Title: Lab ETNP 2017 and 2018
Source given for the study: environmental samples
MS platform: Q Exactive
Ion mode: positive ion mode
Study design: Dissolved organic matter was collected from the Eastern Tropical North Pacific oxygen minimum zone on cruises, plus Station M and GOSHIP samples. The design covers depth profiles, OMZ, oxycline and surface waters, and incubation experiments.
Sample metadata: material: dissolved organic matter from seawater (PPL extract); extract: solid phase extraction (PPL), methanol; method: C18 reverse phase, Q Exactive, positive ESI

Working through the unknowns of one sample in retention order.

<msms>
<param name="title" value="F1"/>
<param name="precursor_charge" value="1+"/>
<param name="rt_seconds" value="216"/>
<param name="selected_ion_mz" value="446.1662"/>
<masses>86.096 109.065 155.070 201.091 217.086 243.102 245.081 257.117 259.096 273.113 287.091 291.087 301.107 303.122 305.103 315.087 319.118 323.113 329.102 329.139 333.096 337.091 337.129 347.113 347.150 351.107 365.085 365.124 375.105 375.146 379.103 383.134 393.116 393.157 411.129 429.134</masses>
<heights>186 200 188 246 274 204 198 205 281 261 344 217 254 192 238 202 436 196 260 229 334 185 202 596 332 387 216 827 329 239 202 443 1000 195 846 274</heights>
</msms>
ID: Mass differences fit H2O + NH3 to 411.129. Assigned ions: 411.129 C19H23O10+, 365.124 C18H21O8+. Ion C19H28NO11+, likely [M+NH4]+ of C19H24O11; structure open.

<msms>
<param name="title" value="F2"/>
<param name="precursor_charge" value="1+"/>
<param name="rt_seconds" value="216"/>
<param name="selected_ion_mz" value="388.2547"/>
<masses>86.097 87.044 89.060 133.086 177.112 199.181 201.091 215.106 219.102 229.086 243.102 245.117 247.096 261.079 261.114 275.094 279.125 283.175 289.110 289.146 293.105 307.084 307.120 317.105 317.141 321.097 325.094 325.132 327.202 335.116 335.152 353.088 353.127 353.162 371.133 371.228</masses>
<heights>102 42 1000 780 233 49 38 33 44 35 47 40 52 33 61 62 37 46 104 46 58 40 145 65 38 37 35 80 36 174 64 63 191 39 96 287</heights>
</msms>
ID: Mass differences fit NH3 to 371.228. Main product ions: 371.228 C16H35O9+, 283.175 C12H27O7+, 177.112 C8H17O4+, 133.086 C6H13O3+, 89.060 C4H9O2+, 87.044 C4H7O2+. Likely Octaethylene glycol, OCCOCCOCCOCCOCCOCCOCCOCCO (C16H34O9, [M+NH4]+).
Candidates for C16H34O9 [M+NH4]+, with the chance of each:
Octaethylene glycol, OCCOCCOCCOCCOCCOCCOCCOCCO: 0.85
something else: 0.15

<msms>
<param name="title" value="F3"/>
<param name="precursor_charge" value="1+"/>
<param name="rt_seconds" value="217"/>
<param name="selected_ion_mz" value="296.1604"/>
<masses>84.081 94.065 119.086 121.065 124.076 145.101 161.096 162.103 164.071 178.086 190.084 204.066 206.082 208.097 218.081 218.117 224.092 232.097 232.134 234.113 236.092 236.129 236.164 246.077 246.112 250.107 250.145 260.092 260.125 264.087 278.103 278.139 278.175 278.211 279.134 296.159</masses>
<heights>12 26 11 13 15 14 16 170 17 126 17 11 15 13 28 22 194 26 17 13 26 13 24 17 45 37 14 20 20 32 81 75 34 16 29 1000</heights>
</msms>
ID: Mass differences fit NH3 to 279.134. Best ion formula, uncertain: C14H22N3O4+. A better scan would help confirm this.
Candidates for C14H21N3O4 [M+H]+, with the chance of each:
Cc1cc2nc(N)n(CC(O)C(O)C(O)CO)c2cc1C (in silico): 0.12
something else: 0.88

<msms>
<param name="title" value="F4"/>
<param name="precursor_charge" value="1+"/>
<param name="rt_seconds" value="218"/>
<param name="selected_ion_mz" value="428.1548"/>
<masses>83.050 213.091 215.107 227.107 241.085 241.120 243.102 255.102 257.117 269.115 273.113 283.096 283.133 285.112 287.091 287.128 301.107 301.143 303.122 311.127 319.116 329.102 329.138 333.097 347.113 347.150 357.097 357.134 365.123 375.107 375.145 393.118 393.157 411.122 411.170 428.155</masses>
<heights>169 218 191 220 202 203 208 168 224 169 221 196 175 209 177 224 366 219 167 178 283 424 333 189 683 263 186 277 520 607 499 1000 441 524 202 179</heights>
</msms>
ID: Mass differences fit H2O + NH3 to 393.118. Ion C19H26NO10+, likely [M+NH4]+ of C19H22O10; structure open.

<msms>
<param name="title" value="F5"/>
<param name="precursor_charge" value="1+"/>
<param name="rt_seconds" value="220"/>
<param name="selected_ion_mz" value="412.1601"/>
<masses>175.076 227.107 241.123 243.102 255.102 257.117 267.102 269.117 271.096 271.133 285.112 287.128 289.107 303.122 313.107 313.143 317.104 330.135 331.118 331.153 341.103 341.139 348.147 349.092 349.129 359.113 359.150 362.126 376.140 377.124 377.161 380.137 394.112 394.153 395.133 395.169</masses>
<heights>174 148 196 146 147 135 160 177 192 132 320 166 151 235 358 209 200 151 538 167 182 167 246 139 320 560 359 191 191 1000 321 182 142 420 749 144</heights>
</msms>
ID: Mass differences fit NH3 to 395.133, 2 H2O to 376.140. Peaks explained: 395.133 C19H23O9+, 377.124 C19H21O8+, 359.113 C19H19O7+, 331.118 C18H19O6+. Ion C19H26NO9+, likely [M+NH4]+ of C19H22O9; structure open.

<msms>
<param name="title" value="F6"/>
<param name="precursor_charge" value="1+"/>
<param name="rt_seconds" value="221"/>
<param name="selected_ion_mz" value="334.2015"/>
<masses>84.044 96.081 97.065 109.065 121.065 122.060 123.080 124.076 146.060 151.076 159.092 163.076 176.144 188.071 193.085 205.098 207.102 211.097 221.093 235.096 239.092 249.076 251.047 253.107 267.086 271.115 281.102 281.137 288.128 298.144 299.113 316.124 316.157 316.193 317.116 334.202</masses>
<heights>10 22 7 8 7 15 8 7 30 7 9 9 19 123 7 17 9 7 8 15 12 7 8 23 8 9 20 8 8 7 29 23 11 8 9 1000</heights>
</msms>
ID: Best ion formula, uncertain: C19H28NO4+. A better scan would help confirm this.
Candidates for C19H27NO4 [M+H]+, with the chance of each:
Drotebanol, COc1ccc2c(c1OC)C13CCN(C)C(C2)C1(O)CCC(O)C3: 0.24
COc1ccc(C)c(C23CCN(C)C(C)C2(O)CCC(=O)C3)c1O: 0.03
something else: 0.73

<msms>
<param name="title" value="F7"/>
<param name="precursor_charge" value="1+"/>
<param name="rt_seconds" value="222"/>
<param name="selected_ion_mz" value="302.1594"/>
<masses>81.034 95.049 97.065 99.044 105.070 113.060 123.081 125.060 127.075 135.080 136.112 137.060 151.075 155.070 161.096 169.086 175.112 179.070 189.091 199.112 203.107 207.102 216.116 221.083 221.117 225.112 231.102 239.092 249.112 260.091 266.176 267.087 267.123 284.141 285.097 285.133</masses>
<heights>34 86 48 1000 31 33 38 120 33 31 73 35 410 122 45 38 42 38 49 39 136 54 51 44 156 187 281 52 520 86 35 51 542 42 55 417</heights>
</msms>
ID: Mass differences fit NH3 to 285.133, H2O + NH3 to 267.123. Small ions: 155.070 C8H11O3+, 136.112 C9H14N+, 125.060 C7H9O2+, 99.044 C5H7O2+, 95.049 C6H7O+. Candidate ion formulas, none certain: C14H24NO6+ 0.71. Top candidate: [M+NH4]+ of C14H20O6.

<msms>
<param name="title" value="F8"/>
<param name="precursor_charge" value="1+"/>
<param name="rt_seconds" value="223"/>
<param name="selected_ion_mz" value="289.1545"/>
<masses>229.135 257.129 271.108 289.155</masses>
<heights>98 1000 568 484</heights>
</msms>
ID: Mass differences fit CH4O to 257.129. Fragment formulas: 257.129 C15H17N2O2+, 229.135 C14H17N2O+. [M+H]+ of C16H20N2O3; best candidate, uncertain: COC(=O)c1ccc(C)cc1C1=NC(C)(C(C)C)C(=O)N1.
Candidates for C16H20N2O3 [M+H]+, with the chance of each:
COC(=O)c1ccc(C)cc1C1=NC(C)(C(C)C)C(=O)N1: 0.60
Imazamethabenz methyl (meta), COC(=O)c1cc(C)ccc1C1=NC(C)(C(C)C)C(=O)N1: 0.16
Rollipyrrole, C=CC1=C(C)C(=O)NC1(C=C1NC(=O)C(CC)=C1C)OC: 0.06
CCC1=C(C)C(=O)NC1=Cc1[nH]c(C)c(C(=O)OC)c1C: 0.04
something else: 0.14

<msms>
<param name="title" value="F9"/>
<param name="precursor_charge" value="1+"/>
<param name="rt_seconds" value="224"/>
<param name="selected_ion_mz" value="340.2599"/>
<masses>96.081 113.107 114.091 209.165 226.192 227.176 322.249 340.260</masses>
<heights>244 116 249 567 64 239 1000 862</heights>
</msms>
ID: Mass differences fit H2O to 322.249. Likely O=C1CCCCCNC(=O)CCCCCNC(=O)CCCCCN1 (C18H33N3O3, [M+H]+).
Candidates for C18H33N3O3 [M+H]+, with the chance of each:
O=C1CCCCCNC(=O)CCCCCNC(=O)CCCCCN1: 0.75
something else: 0.25

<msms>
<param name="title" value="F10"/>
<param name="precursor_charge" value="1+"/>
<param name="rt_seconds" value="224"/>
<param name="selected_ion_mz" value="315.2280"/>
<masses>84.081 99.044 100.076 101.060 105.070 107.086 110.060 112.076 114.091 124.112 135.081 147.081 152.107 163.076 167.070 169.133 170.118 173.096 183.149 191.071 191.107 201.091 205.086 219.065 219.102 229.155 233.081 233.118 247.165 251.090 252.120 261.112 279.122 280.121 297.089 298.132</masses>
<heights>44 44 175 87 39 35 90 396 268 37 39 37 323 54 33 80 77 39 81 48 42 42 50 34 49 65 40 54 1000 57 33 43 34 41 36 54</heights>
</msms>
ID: Mass differences fit C5H8 to 247.165. Small ions: 152.107 C9H14NO+, 114.091 C6H12NO+, 112.076 C6H10NO+, 110.060 C6H8NO+, 100.076 C5H10NO+. Candidate ion formulas, none certain: C16H31N2O4+ 0.45.

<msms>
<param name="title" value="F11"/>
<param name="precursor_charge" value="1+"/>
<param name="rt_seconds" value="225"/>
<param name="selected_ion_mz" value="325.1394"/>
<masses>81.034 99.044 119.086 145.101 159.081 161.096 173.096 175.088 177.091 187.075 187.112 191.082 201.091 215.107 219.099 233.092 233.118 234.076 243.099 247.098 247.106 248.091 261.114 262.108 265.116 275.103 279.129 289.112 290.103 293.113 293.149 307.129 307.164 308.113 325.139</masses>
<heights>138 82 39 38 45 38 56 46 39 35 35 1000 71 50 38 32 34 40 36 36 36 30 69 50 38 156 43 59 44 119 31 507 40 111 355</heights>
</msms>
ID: Mass differences fit NH3 to 308.113, H2O to 307.129, CH4O to 293.113. Likely Quinoxalinedione + 2Methyl +, Cc1cc2[nH]c(=O)c(=O)n(CC(O)C(O)C(O)CO)c2cc1C or a close isomer (C15H20N2O6, [M+H]+).
Candidates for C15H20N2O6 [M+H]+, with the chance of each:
Quinoxalinedione + 2Methyl +, Cc1cc2[nH]c(=O)c(=O)n(CC(O)C(O)C(O)CO)c2cc1C: 0.27
something else: 0.73

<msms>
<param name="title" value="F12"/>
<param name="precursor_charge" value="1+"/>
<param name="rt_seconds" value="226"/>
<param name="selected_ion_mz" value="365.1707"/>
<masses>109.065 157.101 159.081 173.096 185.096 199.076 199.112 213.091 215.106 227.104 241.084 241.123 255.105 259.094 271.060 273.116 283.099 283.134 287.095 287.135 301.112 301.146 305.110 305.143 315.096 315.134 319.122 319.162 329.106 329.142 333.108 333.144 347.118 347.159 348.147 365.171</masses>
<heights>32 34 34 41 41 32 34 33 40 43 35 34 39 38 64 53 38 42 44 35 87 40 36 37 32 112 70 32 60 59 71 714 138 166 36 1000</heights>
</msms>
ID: Mass differences fit H2O to 347.159, CH4O to 333.144. The ion is C18H25N2O6+. A better scan would help confirm this.

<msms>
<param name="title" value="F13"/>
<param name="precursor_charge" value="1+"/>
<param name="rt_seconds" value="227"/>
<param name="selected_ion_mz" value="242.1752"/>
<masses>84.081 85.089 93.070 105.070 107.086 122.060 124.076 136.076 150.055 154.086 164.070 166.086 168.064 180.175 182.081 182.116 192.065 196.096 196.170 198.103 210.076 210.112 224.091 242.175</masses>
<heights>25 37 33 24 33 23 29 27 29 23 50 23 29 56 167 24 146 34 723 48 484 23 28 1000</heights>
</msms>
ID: Mass differences fit CH2O2 to 196.170. Ion C13H24NO3+, likely [M+H]+ of C13H23NO3; structure open.

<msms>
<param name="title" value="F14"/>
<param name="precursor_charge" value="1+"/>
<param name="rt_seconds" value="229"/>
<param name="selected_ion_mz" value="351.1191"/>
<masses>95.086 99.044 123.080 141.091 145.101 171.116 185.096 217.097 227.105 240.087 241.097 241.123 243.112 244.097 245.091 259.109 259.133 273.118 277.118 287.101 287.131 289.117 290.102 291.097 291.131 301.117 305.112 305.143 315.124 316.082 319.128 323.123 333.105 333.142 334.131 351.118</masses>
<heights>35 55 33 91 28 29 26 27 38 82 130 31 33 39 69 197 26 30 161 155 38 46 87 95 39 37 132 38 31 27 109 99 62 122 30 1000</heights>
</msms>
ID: Mass differences fit CO to 323.123, H2O + NH3 to 316.082, C2H4O2 to 291.097, C2H2O3 to 277.118. [M+H]+ of C16H18N2O7; best candidate, uncertain: O=C(O)CCC(NC(Cc1c[nH]c2ccc(O)cc12)C(=O)O)C(=O)O.
Candidates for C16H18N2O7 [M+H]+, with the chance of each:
O=C(O)CCC(NC(Cc1c[nH]c2ccc(O)cc12)C(=O)O)C(=O)O: 0.56
something else: 0.44

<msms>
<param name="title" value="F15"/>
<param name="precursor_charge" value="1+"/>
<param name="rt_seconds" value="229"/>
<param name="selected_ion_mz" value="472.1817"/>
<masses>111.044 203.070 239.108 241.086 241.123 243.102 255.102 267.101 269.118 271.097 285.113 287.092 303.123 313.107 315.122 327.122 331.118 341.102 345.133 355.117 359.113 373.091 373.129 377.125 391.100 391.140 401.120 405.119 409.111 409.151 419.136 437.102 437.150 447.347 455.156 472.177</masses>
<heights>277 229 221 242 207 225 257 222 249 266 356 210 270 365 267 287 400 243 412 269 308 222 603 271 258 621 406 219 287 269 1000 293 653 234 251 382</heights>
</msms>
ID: Fragments: 391.140 C20H23O8+, 373.129 C20H21O7+, 359.113 C19H19O7+, 345.133 C19H21O6+, 331.118 C18H19O6+, 313.107 C18H17O5+. Ion C21H30NO11+, likely [M+NH4]+ of C21H26O11; structure open.

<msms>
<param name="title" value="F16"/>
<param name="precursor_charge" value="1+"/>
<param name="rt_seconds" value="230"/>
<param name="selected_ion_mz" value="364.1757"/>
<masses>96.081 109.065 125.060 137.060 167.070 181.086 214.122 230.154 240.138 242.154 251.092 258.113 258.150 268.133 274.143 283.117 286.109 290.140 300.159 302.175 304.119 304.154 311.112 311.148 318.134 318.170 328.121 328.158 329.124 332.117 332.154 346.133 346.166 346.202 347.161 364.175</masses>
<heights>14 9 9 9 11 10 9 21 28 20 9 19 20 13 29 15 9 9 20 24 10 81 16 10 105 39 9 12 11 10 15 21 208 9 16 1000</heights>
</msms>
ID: Mass differences fit CH2O2 to 318.170, C2H6O to 318.134, C2H4O2 to 304.154. Assigned ions: 318.170 C18H24NO4+, 318.134 C17H20NO5+, 304.154 C17H22NO4+, 274.143 C16H20NO3+. Ion C19H26NO6+, likely [M+H]+ of C19H25NO6; structure open.
